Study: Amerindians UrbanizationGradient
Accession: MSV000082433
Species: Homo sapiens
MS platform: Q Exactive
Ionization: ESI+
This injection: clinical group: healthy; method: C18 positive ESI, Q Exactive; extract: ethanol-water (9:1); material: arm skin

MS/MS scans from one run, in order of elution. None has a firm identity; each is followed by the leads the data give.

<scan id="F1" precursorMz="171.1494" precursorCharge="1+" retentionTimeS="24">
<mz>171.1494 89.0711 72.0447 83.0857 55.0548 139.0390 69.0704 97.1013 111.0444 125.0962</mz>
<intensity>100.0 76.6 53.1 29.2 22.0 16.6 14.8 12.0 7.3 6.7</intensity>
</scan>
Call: C9H19N2O+; most likely C9H18N2O as [M+H]+. No structure assigned.
Candidates for C9H18N2O [M+H]+, with the chance of each: 3-Cyclohexyl-1,1-dimethylurea, CN(C)C(=O)NC1CCCCC1 30%; not listed 70%

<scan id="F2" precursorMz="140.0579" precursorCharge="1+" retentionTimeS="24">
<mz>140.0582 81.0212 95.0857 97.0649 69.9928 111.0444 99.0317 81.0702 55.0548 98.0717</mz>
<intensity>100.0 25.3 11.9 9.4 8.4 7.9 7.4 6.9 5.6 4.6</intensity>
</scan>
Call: Small ions: 111.0444 C6H7O2+.

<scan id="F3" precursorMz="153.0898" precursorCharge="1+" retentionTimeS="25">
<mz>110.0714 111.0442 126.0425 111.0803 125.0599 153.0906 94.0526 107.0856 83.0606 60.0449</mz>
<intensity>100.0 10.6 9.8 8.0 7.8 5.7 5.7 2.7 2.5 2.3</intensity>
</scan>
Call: C9H13O2+; most likely C9H12O2 as [M+H]+. No structure assigned.

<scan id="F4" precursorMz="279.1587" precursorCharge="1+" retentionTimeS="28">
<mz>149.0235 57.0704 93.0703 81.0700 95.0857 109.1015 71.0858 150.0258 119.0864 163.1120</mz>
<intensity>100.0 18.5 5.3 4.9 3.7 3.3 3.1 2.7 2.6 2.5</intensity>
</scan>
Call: Assigned ions: 149.0235 C8H5O3+, 93.0703 C7H9+, 81.0700 C6H9+, 57.0704 C4H9+. C16H23O4+; most likely C16H22O4 as [M+H]+. No structure assigned. Class: Benzene and substituted derivatives.
Candidates for C16H22O4 [M+H]+, with the chance of each: Dibutyl phthalate, CCCCOC(=O)c1ccccc1C(=O)OCCCC 30%; Diisobutyl phthalate, CC(C)COC(=O)c1ccccc1C(=O)OCC(C)C 8%; not listed 62%

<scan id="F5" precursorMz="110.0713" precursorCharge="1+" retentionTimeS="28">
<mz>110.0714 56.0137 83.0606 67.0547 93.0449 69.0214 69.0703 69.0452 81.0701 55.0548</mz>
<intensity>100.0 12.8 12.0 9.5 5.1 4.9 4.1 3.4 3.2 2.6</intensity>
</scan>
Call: C5H8N3+; most likely C5H7N3 as [M+H]+. No structure assigned.

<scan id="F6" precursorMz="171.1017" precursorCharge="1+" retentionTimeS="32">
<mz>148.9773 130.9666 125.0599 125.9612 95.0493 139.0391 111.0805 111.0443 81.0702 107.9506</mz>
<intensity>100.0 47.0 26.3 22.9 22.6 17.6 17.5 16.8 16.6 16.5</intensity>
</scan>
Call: C9H15O3+; most likely C9H14O3 as [M+H]+. No structure assigned. Much of the strong signal is not assigned to this ion.

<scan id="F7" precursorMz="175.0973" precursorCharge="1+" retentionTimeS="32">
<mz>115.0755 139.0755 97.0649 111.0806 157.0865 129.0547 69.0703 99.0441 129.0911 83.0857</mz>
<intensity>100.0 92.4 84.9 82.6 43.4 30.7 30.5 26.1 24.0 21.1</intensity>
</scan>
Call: Fragments: 139.0755 C8H11O2+, 115.0755 C6H11O2+. C8H15O4+; most likely C8H14O4 as [M+H]+. No structure assigned.

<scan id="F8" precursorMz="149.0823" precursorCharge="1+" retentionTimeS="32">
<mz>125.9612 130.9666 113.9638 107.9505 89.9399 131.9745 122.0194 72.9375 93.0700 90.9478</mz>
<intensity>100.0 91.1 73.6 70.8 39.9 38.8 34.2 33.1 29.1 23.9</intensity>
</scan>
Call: Reads as inorganic or metal-containing ion.

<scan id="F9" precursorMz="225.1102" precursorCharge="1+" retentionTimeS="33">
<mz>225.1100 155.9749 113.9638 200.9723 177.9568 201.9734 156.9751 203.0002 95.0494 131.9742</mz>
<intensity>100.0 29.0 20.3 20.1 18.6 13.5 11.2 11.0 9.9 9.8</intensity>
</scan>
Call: Ion formula probably C10H18NaO4+. A better scan would help confirm this.

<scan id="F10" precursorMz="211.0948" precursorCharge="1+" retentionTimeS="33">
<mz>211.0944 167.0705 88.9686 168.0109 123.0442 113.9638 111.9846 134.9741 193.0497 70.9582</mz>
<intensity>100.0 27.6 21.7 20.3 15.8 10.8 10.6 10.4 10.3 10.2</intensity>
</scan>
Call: Ion formula probably C9H16NaO4+. The call may need more than this one scan.

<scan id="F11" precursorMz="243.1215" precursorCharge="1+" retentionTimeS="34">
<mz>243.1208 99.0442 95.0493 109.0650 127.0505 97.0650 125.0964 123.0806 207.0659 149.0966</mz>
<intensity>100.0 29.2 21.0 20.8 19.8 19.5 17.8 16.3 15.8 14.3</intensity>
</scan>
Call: Small ions: 109.0650 C7H9O+, 99.0442 C5H7O2+, 97.0650 C6H9O+, 95.0493 C6H7O+.

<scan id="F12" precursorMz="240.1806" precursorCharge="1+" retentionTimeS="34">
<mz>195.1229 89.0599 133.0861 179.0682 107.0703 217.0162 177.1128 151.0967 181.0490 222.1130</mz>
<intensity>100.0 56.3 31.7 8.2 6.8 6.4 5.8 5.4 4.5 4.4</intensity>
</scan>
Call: Likely 3,6,9,12-Tetraoxatetradecan-1-ol, CCOCCOCCOCCOCCO (C10H22O5, [M+NH4]+). Class: Organooxygen compounds.
Candidates for C10H22O5 [M+NH4]+, with the chance of each: 3,6,9,12-Tetraoxatetradecan-1-ol, CCOCCOCCOCCOCCO 70%; not listed 30%

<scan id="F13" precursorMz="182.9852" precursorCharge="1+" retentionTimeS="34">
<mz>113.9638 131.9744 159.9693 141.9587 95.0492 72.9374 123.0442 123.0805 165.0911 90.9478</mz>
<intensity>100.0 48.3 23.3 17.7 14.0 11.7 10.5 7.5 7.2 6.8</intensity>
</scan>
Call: Probably not a sample metabolite as such: iron adduct ion, FeC5H7N2O2+. A better scan would help confirm this.

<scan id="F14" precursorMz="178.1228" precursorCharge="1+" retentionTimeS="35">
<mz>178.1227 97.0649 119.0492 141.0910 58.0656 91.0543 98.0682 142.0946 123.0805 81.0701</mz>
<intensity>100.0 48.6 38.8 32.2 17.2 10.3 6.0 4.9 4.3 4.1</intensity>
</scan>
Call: [M]+ of C11H16NO; best candidate, uncertain: trimethyl(phenacyl)azanium, C[N+](C)(C)CC(=O)c1ccccc1.
Candidates for C11H16NO [M]+, with the chance of each: trimethyl(phenacyl)azanium, C[N+](C)(C)CC(=O)c1ccccc1 69%; not listed 31%

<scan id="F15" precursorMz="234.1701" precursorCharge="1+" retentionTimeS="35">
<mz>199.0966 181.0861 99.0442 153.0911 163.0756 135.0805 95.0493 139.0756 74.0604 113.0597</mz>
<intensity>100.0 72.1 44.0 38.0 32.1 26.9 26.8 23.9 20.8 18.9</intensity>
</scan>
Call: Ion formula probably C11H24NO4+. A better scan would help confirm this.

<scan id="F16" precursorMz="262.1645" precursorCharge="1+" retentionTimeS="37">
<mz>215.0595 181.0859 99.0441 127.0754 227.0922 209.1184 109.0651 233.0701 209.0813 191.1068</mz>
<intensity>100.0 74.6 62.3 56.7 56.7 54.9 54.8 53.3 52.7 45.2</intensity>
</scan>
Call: C12H24NO5+; most likely C12H20O5 as [M+NH4]+. No structure assigned.

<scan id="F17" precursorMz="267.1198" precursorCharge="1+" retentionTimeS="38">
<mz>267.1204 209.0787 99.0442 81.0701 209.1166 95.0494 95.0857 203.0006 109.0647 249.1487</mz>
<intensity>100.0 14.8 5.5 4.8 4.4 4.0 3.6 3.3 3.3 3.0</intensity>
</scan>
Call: Ion formula probably C12H20NaO5+.

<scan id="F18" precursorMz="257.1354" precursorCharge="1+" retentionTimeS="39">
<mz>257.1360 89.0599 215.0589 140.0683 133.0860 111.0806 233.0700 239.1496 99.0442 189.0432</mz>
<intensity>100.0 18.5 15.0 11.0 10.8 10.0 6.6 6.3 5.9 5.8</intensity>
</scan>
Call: Ion formula probably C11H22NaO5+.

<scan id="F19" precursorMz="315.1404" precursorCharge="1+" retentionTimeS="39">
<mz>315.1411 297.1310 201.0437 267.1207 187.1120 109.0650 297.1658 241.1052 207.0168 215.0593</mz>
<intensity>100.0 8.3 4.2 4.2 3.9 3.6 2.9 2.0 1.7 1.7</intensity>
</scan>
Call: Losses from the precursor: H2O to 297.1310. Small ions: 109.0650 C7H9O+.

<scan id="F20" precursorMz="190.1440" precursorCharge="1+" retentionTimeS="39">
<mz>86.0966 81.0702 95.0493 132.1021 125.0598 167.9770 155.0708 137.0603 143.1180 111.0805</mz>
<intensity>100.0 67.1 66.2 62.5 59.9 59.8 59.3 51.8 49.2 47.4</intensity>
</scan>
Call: Fragment formulas: 86.0966 C5H12N+, 81.0702 C6H9+. Ion formula probably C9H20NO3+.
Candidates for C9H19NO3 [M+H]+, with the chance of each: CC(C)CC(NC(C)CO)C(=O)O 11%; not listed 89%

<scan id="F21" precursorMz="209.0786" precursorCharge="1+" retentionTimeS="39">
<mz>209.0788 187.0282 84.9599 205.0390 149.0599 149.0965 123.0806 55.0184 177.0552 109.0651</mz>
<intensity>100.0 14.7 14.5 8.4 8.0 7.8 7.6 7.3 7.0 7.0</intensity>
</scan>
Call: Ion formula C9H14NaO4+; adduct and structure open. This ion alone may not settle the call.

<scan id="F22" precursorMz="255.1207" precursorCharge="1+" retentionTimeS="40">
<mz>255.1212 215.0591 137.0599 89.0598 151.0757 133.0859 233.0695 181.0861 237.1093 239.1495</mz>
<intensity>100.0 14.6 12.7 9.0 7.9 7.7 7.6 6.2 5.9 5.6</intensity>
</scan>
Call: C11H20NaO5+; most likely C11H20O5 as [M+Na]+. No structure assigned. A better scan would help confirm this.

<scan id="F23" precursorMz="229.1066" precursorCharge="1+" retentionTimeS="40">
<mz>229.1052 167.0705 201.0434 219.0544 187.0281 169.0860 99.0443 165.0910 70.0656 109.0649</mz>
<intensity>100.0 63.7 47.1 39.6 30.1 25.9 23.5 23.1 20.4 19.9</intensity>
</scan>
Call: Losses from the precursor: C2H4O2 to 169.0860, CH2O2 + H2O to 165.0910. Small ions: 109.0649 C7H9O+, 99.0443 C5H7O2+, 70.0656 C4H8N+. Commonly read as 70.0656 (proline immonium), though other structures fit.

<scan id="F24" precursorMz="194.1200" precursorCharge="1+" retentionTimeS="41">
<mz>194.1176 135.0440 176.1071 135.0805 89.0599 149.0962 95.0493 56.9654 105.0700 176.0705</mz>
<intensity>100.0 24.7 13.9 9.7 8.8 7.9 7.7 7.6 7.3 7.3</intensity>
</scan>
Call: C11H16NO2+; most likely C11H15NO2 as [M+H]+. No structure assigned.

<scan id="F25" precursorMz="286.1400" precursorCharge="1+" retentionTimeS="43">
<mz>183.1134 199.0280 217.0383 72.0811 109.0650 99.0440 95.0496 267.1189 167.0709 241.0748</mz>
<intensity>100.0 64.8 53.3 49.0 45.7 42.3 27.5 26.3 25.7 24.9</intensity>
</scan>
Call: Ion formula C12H20N3O5+; adduct and structure open. A better scan would help confirm this.

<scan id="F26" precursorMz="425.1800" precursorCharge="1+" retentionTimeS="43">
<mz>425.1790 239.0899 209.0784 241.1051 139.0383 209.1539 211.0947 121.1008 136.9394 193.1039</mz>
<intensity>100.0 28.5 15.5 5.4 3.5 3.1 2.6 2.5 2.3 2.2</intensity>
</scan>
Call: Ion formula probably C19H30NaO9+. This ion alone may not settle the call.

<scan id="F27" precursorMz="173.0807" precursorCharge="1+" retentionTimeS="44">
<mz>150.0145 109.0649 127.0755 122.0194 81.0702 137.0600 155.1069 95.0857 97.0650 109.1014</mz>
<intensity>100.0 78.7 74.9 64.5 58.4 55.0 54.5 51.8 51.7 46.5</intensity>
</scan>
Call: Ion formula C8H13O4+; adduct and structure open.

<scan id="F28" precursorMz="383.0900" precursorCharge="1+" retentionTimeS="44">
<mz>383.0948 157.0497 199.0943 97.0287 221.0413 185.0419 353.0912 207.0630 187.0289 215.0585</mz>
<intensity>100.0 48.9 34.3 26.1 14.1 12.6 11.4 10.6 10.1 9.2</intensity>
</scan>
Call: Small ions: 97.0287 C5H5O2+.

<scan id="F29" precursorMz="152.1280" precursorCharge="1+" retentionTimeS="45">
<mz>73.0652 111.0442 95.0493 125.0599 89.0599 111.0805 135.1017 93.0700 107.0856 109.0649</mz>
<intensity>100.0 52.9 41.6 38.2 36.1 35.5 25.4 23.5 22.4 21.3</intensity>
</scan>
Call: Fragment formulas: 135.1017 C6H15O3+, 89.0599 C4H9O2+, 73.0652 C4H9O+. [M+NH4]+ of C6H14O3; best candidate, uncertain: 2-(2-Ethoxyethoxy)ethanol, CCOCCOCCO. Much of the strong signal is not assigned to this ion.

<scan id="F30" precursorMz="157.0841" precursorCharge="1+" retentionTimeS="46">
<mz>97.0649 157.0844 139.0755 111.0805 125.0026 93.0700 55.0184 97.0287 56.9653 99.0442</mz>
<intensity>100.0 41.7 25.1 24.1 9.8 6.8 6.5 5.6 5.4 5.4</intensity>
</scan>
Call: Ion formula probably C6H14NaO3+. A better scan would help confirm this.
